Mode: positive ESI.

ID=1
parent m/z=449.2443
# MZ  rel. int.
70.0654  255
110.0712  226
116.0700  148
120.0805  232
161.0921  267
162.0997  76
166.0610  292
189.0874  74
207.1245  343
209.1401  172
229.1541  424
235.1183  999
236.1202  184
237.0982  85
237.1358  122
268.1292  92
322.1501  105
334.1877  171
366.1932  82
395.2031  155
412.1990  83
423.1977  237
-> Reads as magnesium adduct ion (MgC17H37N4O8+). It comes off at 3.9 min.

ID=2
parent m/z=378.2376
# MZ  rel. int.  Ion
85.0283  44  C4H5O2+
86.0949  47
91.0550  61  C7H7+
105.0685  55
120.0806  999  C8H10N+
121.0824  95
122.0593  49  C7H8NO+
126.0222  78
141.1292  52
180.1011  347  C10H14NO2+
209.0976  42
219.1484  275  C13H19N2O+
-> [M+H]+ of C20H31N3O4; a weak lead is Val-Ile-Phe, CCC(C)C(NC(=O)C(N)C(C)C)C(=O)NC(Cc1ccccc1)C(=O)O or something close to it. Likely class: Polypeptides. This scan alone may not settle the call. It comes off at 3.9 min.
Structure candidates for C20H31N3O4 [M+H]+, most likely first: Val-Leu-Phe, CC(C)CC(NC(=O)C(N)C(C)C)C(=O)NC(Cc1ccccc1)C(=O)O, p=17%; Val-Ile-Phe, CCC(C)C(NC(=O)C(N)C(C)C)C(=O)NC(Cc1ccccc1)C(=O)O, p=7%; none of these, p=76%

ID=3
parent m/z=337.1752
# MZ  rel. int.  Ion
124.0746  175  C7H10NO+
126.0917  52  C7H12NO+
135.1163  49  C10H15+
136.0753  322  C8H10NO+
164.0700  999  C9H10NO2+
165.0726  75
182.0811  83  C9H12NO3+
202.1217  41  C13H16NO+
-> Tentative composition C17H25N2O5+. It comes off at 3.9 min.

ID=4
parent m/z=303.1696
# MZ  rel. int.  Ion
96.0807  68  C6H10N+
108.0864  58
110.0950  79
120.0799  114  C8H10N+
124.0758  320  C7H10NO+
129.0693  59  C10H9+
133.1032  93
134.0972  84  C9H12N+
137.0595  67  C8H9O2+
138.0898  75
147.1155  80
148.0286  59
161.0957  58  C11H13O+
162.0908  74  C10H12NO+
164.0729  57
180.1013  999  C10H14NO2+
181.1044  123
183.1179  64
187.0519  80
215.1202  102
227.1219  72
288.1956  70
-> Tentative composition C17H23N2O3+. It comes off at 4.0 min.

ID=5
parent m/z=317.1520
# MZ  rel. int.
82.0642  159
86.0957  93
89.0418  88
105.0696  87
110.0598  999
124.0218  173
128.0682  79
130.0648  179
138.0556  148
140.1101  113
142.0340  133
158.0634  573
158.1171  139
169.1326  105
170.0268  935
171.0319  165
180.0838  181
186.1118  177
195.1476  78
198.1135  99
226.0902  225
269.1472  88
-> Low-mass fragments fit 158.1171 C8H16NO2+, 130.0648 C9H8N+, 110.0598 C6H8NO+, 105.0696 C8H9+. Ranked ion formulas (unconfirmed): C14H25N2O4S+, score 0.19. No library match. It comes off at 4.0 min.

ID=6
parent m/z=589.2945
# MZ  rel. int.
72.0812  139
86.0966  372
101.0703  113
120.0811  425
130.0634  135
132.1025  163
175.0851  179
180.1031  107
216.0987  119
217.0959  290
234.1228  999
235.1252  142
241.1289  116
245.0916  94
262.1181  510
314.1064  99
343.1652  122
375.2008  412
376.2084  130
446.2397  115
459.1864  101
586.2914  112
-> Low-mass fragments fit 120.0811 C8H10N+, 101.0703 C4H9N2O+, 86.0966 C5H12N+, 72.0812 C4H10N+. Formula: undetermined. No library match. It comes off at 4.0 min.

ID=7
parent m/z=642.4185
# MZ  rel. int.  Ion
86.0966  208  C5H12N+
118.0854  93  C5H12NO2+
147.0411  87
157.1321  129
173.0920  80  C7H13N2O3+
175.0382  469  C10H7O3+
181.0493  228  C9H9O4+
185.1270  242
194.0798  124  C8H10N4O2+•
200.1400  126  C9H18N3O2+
207.0649  999  C11H11O4+
208.0691  216
228.1341  111  C10H18N3O3+
242.1495  374  C11H20N3O3+
243.1507  77
298.2096  214
315.2400  151
327.1358  79  C19H15N6+
327.2016  116
345.1424  147
426.2717  208  C20H36N5O5+
525.3344  86
-> Ion C30H56N7O8+, likely [M+H]+ of C30H55N7O8; structure open. Likely class: Carboxylic acids and derivatives. This scan alone may not settle the call. It comes off at 4.0 min.

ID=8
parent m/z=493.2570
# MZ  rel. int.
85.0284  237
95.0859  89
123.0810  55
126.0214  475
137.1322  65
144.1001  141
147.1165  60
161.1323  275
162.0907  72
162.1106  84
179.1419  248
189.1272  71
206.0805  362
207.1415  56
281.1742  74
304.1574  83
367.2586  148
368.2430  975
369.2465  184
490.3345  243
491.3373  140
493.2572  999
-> Low-mass fragments fit 161.1323 C12H17+, 147.1165 C11H15+, 137.1322 C10H17+, 123.0810 C8H11O+, 95.0859 C7H11+, 85.0284 C4H5O2+. Formula: undetermined. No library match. It comes off at 4.0 min.

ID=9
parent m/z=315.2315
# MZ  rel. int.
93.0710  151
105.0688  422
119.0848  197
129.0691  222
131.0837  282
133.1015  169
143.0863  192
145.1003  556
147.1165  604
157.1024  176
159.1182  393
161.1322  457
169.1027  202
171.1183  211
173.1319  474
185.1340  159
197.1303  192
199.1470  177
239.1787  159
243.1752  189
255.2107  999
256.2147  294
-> Mass differences fit C2H4O2 to 255.2107. Low-mass fragments fit 173.1319 C13H17+, 161.1322 C12H17+, 147.1165 C11H15+, 133.1015 C10H13+. Formula: undetermined. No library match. It comes off at 4.1 min.

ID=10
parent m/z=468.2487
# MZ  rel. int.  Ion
213.1582  69
285.1602  110  C17H21N2O2+
343.1656  216  C19H23N2O4+
344.1719  999  C19H24N2O4+•
345.1771  249
468.2466  80  C26H34N3O5+ (precursor)
-> Tentative composition C26H34N3O5+. This scan alone may not settle the call. It comes off at 4.2 min.

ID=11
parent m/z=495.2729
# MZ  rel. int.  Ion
85.0291  269  C4H5O2+
120.0815  61  C8H10N+
126.0208  358
144.1018  118  C7H14NO2+
151.0382  66  C8H7O3+
163.1478  183  C12H19+
181.1576  124  C12H21O+
184.0728  102  C9H12O4+•
206.0805  59  C11H12NO3+
215.1383  54  C10H19N2O3+
227.1658  97
245.1728  248
283.1897  98  C16H27O4+
311.1844  138  C17H27O5+
316.1576  144  C15H26NO4S+
352.1031  81
369.2754  129  C20H37N2O4+
370.2595  999  C20H36NO5+
371.2669  200
493.2604  93
493.3047  59
495.2733  843  C22H43N2O8S+ (precursor)
-> Ion C22H43N2O8S+, likely [M+H]+ of C22H42N2O8S; structure open. It comes off at 4.2 min.
Structure candidates for C22H42N2O8S [M+H]+, most likely first: C[N+](C)(C)CC(CC(=O)[O-])OC(=O)CCCCCCCCCCCC(=O)NCCS(=O)(=O)O (in silico), p=21%; none of these, p=79%

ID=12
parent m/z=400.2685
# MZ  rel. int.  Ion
81.0700  75  C6H9+
85.0286  205  C4H5O2+
91.0546  135  C7H7+
93.0706  77  C7H9+
95.0853  157  C7H11+
105.0698  104  C8H9+
107.0849  66  C8H11+
109.1003  53  C8H13+
117.0699  68  C9H9+
119.0853  269  C9H11+
133.1005  168  C10H13+
135.1159  155  C10H15+
144.1018  207  C7H14NO2+
161.1320  636  C12H17+
162.1353  91
179.1417  76
232.1173  542  C10H18NO5+
233.1212  69
305.1752  49  C18H25O4+ loss of C3H13NO2
323.1856  59  C18H27O5+ loss of C3H11NO
398.2524  67
400.2680  999  C21H38NO6+ (precursor)
-> A weak lead: CAR 14:2;O2, C21H37NO6, [M+H]+. It comes off at 4.3 min.

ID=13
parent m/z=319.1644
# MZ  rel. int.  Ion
106.0653  70  C7H8N+
120.0802  72  C8H10N+
124.0749  96  C7H10NO+
132.0826  47
134.0597  227  C8H8NO+
135.0664  97
136.0750  53  C8H10NO+
148.0754  999  C9H10NO+
149.0809  148
166.0857  675  C9H12NO2+
167.0886  72
176.0706  184  C10H10NO2+
194.0806  600  C10H12NO3+
195.0838  79
255.0653  40
273.1588  40  C16H21N2O2+ loss of CH2O2
-> Ion C17H23N2O4+, likely [M+H]+ of C17H22N2O4; structure open. It comes off at 4.3 min.

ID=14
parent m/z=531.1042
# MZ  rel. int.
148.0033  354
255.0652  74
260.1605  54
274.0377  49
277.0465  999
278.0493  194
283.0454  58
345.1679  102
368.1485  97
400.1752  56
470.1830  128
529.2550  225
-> The ion is C30H20NaO8+. Much of the strong signal is not assigned to this ion. It comes off at 4.3 min.

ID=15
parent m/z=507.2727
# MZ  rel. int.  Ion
85.0287  138  C4H5O2+
107.0850  52  C8H11+
119.0850  84  C9H11+
126.0216  383  C2H8NO3S+
137.0959  124  C9H13O+
144.1016  160  C7H14NO2+
162.1122  64  C7H16NO3+
175.1476  178  C13H19+
185.1319  156  C14H17+
193.1582  54  C13H21O+
203.1427  262  C14H19O+
221.1533  511  C14H21O2+
222.1571  68
255.0645  298
256.0696  50
323.1837  54
328.1578  52  C16H26NO4S+
346.1670  88  C16H28NO5S+
381.2739  130  C21H37N2O4+
382.2580  975  C21H36NO5+
383.2604  225
507.2723  999  C23H43N2O8S+ (precursor)
-> Tentative composition C23H43N2O8S+. It comes off at 4.3 min.

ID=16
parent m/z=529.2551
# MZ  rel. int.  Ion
144.0992  72
148.0038  999
149.0057  58
150.0001  50
239.1009  79  C9H16N2NaO4+
260.1613  111  C14H23NNaO2+
261.1580  76  C13H22N2NaO2+
277.0471  121
344.1857  82
345.1663  292
346.1717  93
368.1500  201  C16H27NNaO5S+
386.1704  40
400.1751  189  C17H31NNaO6S+
470.1815  323  C20H33NNaO8S+ loss of C3H9N
471.1840  91
472.1861  60
529.2551  511  C23H42N2NaO8S+ (precursor)
-> Tentative composition C23H42N2NaO8S+. It comes off at 4.3 min.

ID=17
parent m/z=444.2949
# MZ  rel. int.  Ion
79.0561  80
85.0293  125  C4H5O2+
95.0847  79  C7H11+
97.1011  59  C7H13+
99.0810  69  C6H11O+
107.0856  116  C8H11+
121.1002  137  C9H13+
125.0614  61
133.1018  112  C10H13+
135.0790  63
135.1164  71  C10H15+
144.1023  168  C7H14NO2+
145.0482  63
147.1165  65  C11H15+
177.1642  93  C13H21+
187.1455  76
189.1628  154  C14H21+
205.1576  135  C14H21O+
225.1843  82  C14H25O2+
227.0909  67  C11H15O5+
349.2011  76  C20H29O5+ loss of C3H13NO2
444.2934  999  C23H42NO7+ (precursor)
-> Tentative composition C23H42NO7+. It comes off at 4.4 min.

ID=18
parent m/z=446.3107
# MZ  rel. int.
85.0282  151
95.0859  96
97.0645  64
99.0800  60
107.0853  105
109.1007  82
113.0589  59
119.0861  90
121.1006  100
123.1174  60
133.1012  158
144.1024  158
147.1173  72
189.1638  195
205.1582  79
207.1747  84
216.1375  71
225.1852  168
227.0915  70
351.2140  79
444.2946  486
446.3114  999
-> Ranked ion formulas (unconfirmed): C23H44NO7+, score 0.74. If C23H44NO7+: main product ions: 227.0915 C11H15O5+, 225.1852 C14H25O2+, 216.1375 C14H18NO+, 207.1747 C14H23O+, 205.1582 C14H21O+, 189.1638 C14H21+, 147.1173 C11H15+, 144.1024 C7H14NO2+, 133.1012 C10H13+, 123.1174 C9H15+, 121.1006 C9H13+, 119.0861 C9H11+, 113.0589 C6H9O2+, 109.1007 C8H13+, 107.0853 C8H11+, 99.0800 C6H11O+, 97.0645 C6H9O+, 95.0859 C7H11+, 85.0282 C4H5O2+. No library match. It comes off at 4.4 min.

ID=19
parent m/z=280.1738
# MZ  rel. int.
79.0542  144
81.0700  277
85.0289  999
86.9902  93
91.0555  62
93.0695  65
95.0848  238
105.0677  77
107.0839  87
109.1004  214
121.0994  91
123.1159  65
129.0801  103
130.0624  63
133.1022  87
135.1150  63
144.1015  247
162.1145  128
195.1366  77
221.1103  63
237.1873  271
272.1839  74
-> Low-mass fragments fit 144.1015 C7H14NO2+, 93.0695 C7H9+, 81.0700 C6H9+, 79.0542 C6H7+. Formula: undetermined. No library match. It comes off at 4.4 min.

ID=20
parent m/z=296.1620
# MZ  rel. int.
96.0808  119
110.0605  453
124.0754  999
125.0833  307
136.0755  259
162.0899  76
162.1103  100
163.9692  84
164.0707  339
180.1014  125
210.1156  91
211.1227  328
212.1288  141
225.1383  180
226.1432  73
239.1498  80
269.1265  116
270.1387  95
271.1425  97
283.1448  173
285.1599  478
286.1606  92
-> Low-mass fragments fit 136.0755 C8H10NO+, 124.0754 C7H10NO+, 110.0605 C6H8NO+, 96.0808 C6H10N+. Formula: undetermined. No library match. It comes off at 4.5 min.

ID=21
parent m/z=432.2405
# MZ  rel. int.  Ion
93.0702  241  C7H9+
109.1010  256  C8H13+
111.0270  243  C6H7S+
119.0856  286  C9H11+
121.1013  558  C9H13+
133.1007  354  C10H13+
135.1160  260  C10H15+
147.1189  338
151.1112  276  C10H15O+
159.1137  233
193.1209  629
209.0974  384
211.1348  451  C15H17N+•
227.1097  236  C12H19O2S+
232.0990  422
242.1204  233  C12H20NO2S+
275.1999  348  C18H27O2+
277.2151  385  C18H29O2+
293.2078  999
316.1551  423
398.2341  453
414.2286  254
-> Tentative composition C21H38NO6S+. It comes off at 4.5 min.

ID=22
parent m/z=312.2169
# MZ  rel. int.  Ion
81.0708  116  C6H9+
85.0289  999  C4H5O2+
86.0332  89
93.0713  84
95.0503  61
95.0865  59
105.0698  70  C8H9+
109.1019  193  C8H13+
119.0871  119
121.0626  74
123.1171  440  C9H15+
124.0760  67  C7H10NO+
131.0867  129
144.1035  107
149.0974  87
151.1098  216
159.1182  66
162.1099  81
169.1249  85
193.1431  73  C9H21O4+
253.1432  171  C14H21O4+ loss of C3H9N
312.2126  103
-> The ion is C17H30NO4+. Likely class: Fatty Acyls. This scan alone may not settle the call. It comes off at 4.6 min.

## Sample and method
Sample origin: Acinonyx jubatus
Instrument: maXis
Material: feces
Health: healthy
Treatment: original diet (Special Beef)
Method: C18 positive ESI maXis
Data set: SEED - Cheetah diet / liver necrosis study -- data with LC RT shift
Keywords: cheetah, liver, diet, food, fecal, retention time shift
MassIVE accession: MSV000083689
